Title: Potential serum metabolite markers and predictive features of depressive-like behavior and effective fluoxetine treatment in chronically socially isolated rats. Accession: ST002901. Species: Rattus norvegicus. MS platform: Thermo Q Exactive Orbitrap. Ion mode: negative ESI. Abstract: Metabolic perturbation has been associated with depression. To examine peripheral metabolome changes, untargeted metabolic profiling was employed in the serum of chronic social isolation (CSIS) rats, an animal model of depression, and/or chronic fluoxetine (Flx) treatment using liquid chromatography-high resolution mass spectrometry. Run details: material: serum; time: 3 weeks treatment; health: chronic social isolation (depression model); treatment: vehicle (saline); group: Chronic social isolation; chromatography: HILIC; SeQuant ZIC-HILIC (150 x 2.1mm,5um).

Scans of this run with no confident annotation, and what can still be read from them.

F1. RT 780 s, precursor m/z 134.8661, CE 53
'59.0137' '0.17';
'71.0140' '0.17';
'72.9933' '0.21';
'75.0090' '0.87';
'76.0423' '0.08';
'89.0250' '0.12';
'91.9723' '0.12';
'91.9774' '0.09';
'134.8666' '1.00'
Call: Unassigned. The spectrum may be mixed.

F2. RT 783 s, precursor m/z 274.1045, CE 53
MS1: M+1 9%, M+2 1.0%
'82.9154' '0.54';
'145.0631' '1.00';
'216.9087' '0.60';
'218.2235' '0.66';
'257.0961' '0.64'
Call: Ion formula probably C10H16N3O6-. This scan alone may not settle the call. Some main peaks are unassigned, so the spectrum may be mixed.

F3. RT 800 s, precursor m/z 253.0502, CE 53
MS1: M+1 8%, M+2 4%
'61.8856' '0.10';
'79.9576' '1.00';
'90.1018' '0.09';
'124.0088' '0.44' (C2H6NO3S-);
'125.0125' '0.12';
'169.1250' '0.10';
'212.0668' '0.10'
Call: Tentatively Glutaurine, NC(CCC(=O)NCCS(=O)(=O)O)C(=O)O (C7H14N2O6S, [M-H]-).
Chance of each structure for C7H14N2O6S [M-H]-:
  Glutaurine, NC(CCC(=O)NCCS(=O)(=O)O)C(=O)O 69%
  other 31%

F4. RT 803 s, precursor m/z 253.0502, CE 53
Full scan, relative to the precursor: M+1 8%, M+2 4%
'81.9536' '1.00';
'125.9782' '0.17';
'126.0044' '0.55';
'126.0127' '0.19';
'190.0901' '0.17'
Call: Ion formula probably C7H13N2O6S-. This scan alone may not settle the call. Some main peaks are unassigned, so the spectrum may be mixed.

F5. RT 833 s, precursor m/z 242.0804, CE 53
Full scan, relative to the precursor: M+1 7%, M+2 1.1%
'78.9594' '1.00' (O3P-);
'168.0444' '0.04';
'169.0477' '0.05'
Call: Ion C7H17NO6P-, likely [M-H]- of C7H18NO6P; structure open.

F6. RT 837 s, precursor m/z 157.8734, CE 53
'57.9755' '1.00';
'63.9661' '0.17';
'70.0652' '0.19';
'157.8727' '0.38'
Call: Reads as inorganic or metal-containing ion. This scan alone may not settle the call.

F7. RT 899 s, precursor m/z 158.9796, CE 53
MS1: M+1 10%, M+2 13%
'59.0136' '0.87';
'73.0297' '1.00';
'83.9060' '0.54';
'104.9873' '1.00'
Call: Reads as inorganic or metal-containing ion. This scan alone may not settle the call.

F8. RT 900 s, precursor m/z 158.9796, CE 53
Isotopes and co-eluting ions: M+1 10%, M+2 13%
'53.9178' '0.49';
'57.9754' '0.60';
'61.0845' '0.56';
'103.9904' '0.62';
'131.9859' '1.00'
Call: Reads as inorganic or metal-containing ion.

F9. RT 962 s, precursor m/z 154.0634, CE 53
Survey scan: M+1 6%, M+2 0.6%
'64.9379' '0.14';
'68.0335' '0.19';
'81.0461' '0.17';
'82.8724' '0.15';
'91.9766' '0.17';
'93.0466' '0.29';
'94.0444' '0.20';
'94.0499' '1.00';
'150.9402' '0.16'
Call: No confident match or formula.

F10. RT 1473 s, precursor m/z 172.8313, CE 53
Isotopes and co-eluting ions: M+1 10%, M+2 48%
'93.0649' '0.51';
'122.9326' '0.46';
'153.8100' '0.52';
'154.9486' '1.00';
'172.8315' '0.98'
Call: Reads as inorganic or metal-containing ion.

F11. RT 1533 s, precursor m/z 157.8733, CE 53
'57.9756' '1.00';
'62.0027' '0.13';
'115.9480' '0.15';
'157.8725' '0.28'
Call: Reads as inorganic or metal-containing ion. This scan alone may not settle the call.
